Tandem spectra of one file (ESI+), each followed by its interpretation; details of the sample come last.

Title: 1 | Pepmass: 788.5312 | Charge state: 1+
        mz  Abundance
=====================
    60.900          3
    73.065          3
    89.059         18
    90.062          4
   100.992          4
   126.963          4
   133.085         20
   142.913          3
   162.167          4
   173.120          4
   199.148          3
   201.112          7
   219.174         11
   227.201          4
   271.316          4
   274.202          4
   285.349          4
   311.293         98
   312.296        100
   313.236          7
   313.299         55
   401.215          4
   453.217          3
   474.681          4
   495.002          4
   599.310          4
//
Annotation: Fragments with one fitting formula: 133.085 C6H13O3+, 89.059 C4H9O2+. Often a marker: 133.085 (polyethylene glycol unit), 89.059 (polyethylene glycol unit); isomers are possible. No confident formula. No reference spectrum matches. Eluted at 11.1 min.

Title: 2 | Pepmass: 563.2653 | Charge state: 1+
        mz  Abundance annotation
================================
   476.217          9
   503.242         47 C32H31N4O2+ (loss of C2H4O2)
   504.250         12
   535.268        100 C33H35N4O3+ (loss of CO)
   563.263         42 C34H35N4O4+ precursor
//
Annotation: Best ion formula, uncertain: C34H35N4O4+. Estimated probability 0.82. Eluted at 11.3 min.
Possible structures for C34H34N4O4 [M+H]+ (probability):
  C=CC1=C(C)c2cc3[nH]c(cc4nc(cc5[nH]c(cc1n2)c(C)c5CCC(=O)O)C(CCOC=O)=C4C)c(C)c3C=C (0.20)
  other (0.80)

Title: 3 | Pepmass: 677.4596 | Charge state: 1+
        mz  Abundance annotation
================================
    84.899          3
    85.038          3
    95.085          3   C7H11+
   155.053          3 C4H11O6+
   173.186          3
   195.098         12 C9H16NaO3+
   211.094         15 C9H16NaO4+
   227.128          8
   239.757          3
   250.730          2
   274.796          3
   299.320          4
   329.209          3 C21H29O3+
   369.864          4
   409.447          3
   413.406          3
   414.205          4
   421.217         31 C21H34NaO7+
   447.519          2
   461.695          3
   467.371          8 C28H51O5+
   483.368          4
   489.353         43 C28H50NaO5+
   505.348         32
   511.011          3
   587.140          2
   593.876          3
   677.454        100 C37H66NaO9+ precursor
//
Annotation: Best ion formula, uncertain: C37H66NaO9+. Eluted at 11.4 min.

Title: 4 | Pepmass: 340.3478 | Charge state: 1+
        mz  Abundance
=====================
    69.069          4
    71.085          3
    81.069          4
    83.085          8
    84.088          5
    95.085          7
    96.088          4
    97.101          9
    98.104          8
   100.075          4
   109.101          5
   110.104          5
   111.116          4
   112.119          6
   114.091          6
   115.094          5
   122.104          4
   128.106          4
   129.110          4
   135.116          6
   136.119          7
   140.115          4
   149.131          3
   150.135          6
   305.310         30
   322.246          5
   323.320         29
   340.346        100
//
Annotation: Mass differences fit NH3 to 323.320, H2O + NH3 to 305.310. Fragments with one fitting formula: 135.116 C10H15+, 128.106 C7H14NO+, 114.091 C6H12NO+, 111.116 C8H15+, 109.101 C8H13+, 97.101 C7H13+, 95.085 C7H11+, 83.085 C6H11+, 81.069 C6H9+, 71.085 C5H11+, 69.069 C5H9+. No confident formula. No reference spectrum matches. Eluted at 11.5 min.

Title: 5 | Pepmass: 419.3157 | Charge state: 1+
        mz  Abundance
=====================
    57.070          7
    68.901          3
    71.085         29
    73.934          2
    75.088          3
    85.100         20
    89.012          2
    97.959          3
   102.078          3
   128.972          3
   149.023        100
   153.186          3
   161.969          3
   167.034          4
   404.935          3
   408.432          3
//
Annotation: Candidate ion formulas, none certain: C26H43O4+ (58% of fragment height). Top candidate: [M+H]+ of C26H42O4. If C26H43O4+: fragments: 167.034 C8H7O4+, 149.023 C8H5O3+, 85.100 C6H13+, 71.085 C5H11+, 57.070 C4H9+. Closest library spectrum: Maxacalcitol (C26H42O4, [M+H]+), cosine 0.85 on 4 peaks; too weak to name it. Eluted at 11.6 min.

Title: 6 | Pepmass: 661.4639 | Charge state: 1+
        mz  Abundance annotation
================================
   109.101          3
   155.104          2
   173.116          6 C9H17O3+
   195.098         22 C9H16NaO3+
   383.242          7 C21H35O6+
   405.223         45 C21H34NaO6+
   467.371         24 C28H51O5+
   479.275          3
   489.353         86 C28H50NaO5+
   490.355          5
   603.312          2
   661.462        100 C37H66NaO8+ precursor
//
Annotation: Best ion formula, uncertain: C37H66NaO8+. Eluted at 11.7 min.

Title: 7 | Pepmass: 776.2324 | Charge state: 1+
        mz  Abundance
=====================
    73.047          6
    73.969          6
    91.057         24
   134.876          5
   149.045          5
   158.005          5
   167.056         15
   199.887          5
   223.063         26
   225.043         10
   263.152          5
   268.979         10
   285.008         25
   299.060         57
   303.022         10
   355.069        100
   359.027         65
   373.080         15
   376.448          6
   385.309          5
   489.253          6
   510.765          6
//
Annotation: Likely siloxane background ion. Estimated probability 0.95. Eluted at 11.7 min.

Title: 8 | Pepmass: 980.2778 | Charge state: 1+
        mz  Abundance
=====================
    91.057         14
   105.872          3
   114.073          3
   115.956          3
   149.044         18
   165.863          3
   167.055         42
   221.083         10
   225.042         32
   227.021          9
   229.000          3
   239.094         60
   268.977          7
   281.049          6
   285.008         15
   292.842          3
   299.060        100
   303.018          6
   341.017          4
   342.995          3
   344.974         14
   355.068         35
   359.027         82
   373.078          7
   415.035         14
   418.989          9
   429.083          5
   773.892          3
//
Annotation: Likely siloxane background ion. Estimated probability 0.95. Eluted at 12.2 min.

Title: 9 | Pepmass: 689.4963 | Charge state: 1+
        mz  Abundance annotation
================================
    67.958          2
    76.978          2
    89.059          2
    89.982          2
   104.928          2
   106.983          2
   109.100          5   C8H13+
   123.016          2
   125.870          2
   173.116          6 C9H17O3+
   195.098         24 C9H16NaO3+
   274.957          2
   353.047          2
   370.383          2
   377.941          2
   383.240          7
   402.658          2
   405.223         57 C21H34NaO6+
   495.399         19 C28H56NaO5+
   517.384         81 C30H54NaO5+
   533.237          2
   689.493        100 C39H70NaO8+ precursor
//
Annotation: Best ion formula, uncertain: C39H70NaO8+. Eluted at 12.3 min.

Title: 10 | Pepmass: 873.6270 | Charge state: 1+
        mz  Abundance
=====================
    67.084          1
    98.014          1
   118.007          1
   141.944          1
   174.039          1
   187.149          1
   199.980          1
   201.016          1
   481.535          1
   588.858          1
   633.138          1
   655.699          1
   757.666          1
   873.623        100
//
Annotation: Ion formula C46H90NaO13+; adduct and structure open. Another ion of the same compound would help confirm this. Eluted at 12.5 min.

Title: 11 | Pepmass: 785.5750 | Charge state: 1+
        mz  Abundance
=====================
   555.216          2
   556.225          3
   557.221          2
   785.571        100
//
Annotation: Ion formula C42H82NaO11+; adduct and structure open. Another ion of the same compound would help confirm this. Eluted at 12.6 min.

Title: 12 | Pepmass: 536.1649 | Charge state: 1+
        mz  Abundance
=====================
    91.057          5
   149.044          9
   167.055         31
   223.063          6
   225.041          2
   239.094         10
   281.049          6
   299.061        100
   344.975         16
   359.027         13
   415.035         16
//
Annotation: Likely siloxane background ion. Estimated probability 0.95. Eluted at 12.7 min.

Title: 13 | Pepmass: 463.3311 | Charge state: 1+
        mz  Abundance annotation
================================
   239.081         16 C14H11N2O2+
   240.084          2
   251.081         45 C15H11N2O2+
   252.085          7
   350.198         76 C22H26N2O2+•
   351.205        100 C22H27N2O2+
   352.209         20
   363.206         28 C23H27N2O2+
   364.209         16
   365.212          2
   445.320          2
   463.331         55 C30H43N2O2+ precursor
//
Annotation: Tentatively 1,4-bis(octylamino)anthracene-9,10-dione, CCCCCCCCNc1ccc(NCCCCCCCC)c2c1C(=O)c1ccccc1C2=O or a related isomer (C30H42N2O2, [M+H]+). Estimated probability 0.52. Eluted at 12.7 min.
Possible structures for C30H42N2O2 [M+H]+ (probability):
  1,4-bis(octylamino)anthracene-9,10-dione, CCCCCCCCNc1ccc(NCCCCCCCC)c2c1C(=O)c1ccccc1C2=O (0.26)
  1,4-bis(2-ethylhexylamino)anthracene-9,10-dione, CCCCC(CC)CNc1ccc(NCC(CC)CCCC)c2c1C(=O)c1ccccc1C2=O (0.26)
  other (0.48)

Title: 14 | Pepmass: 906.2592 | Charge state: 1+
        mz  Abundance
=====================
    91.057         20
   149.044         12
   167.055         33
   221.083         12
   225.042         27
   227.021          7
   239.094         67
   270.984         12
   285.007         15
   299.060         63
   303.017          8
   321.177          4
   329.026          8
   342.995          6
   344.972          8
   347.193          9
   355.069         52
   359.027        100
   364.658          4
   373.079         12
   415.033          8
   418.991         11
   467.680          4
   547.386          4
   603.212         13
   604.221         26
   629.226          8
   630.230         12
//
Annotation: Likely siloxane background ion. Estimated probability 0.95. Eluted at 12.8 min.

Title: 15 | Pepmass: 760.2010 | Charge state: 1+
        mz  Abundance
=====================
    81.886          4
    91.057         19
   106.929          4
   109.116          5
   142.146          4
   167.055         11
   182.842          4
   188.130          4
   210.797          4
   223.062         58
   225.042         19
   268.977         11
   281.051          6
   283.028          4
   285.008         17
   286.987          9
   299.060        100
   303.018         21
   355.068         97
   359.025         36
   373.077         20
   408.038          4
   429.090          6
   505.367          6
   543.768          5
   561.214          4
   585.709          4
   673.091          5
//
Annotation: Likely siloxane background ion. Estimated probability 0.95. Eluted at 12.9 min.

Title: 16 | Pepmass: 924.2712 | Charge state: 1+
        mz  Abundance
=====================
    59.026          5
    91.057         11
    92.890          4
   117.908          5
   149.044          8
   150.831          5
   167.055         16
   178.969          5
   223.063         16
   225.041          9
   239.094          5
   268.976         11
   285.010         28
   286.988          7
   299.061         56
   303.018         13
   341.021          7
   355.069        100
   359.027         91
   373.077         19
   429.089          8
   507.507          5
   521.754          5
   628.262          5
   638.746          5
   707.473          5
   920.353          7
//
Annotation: Likely siloxane background ion. Estimated probability 0.95. Eluted at 13.2 min.

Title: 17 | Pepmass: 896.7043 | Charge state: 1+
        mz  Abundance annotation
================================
   227.200         95 C14H27O2+
   255.231         26 C16H31O2+
   283.262        100 C18H35O2+
//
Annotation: [M+NH4]+ of C48H94O13; probably CCCCCCCCCCCCCCCC(=O)OCCOCCOCCOCCOCCOCCOCCOCCOCCOCCOC(=O)CCCCCCCCCCC or a near isomer. Estimated probability 0.79. Eluted at 13.4 min.
Possible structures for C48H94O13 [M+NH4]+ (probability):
  CCCCCCCCCCCCCCCC(=O)OCCOCCOCCOCCOCCOCCOCCOCCOCCOCCOC(=O)CCCCCCCCCCC (0.79)
  other (0.21)

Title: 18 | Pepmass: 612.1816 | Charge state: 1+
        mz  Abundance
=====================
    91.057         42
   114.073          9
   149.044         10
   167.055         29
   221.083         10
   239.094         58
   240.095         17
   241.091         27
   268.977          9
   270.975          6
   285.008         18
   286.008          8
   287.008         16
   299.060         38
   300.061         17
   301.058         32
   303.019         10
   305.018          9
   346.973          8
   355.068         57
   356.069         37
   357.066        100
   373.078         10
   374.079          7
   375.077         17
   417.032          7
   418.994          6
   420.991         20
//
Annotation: Fragments with one fitting formula: 149.044 C5H9O5+. No confident formula. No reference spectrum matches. Eluted at 13.7 min.

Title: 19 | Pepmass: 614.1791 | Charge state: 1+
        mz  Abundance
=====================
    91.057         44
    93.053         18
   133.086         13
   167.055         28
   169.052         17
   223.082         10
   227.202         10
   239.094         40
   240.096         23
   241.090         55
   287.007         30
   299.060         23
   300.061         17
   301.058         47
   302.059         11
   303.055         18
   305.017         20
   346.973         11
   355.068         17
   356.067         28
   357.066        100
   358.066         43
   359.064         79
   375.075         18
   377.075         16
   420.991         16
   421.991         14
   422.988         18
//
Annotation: Fragments with one fitting formula: 133.086 C6H13O3+. No confident formula. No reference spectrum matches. Eluted at 13.7 min.

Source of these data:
Source given for the study: environmental samples
Instrument: LTQ Orbitrap Elite
Latitude and longitude as deposited: 32.63 N, 117.14 W
Method: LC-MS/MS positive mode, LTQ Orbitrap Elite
Material: seawater or river water
Extract: PPL solid-phase extraction
Setting: surf zone
Dataset: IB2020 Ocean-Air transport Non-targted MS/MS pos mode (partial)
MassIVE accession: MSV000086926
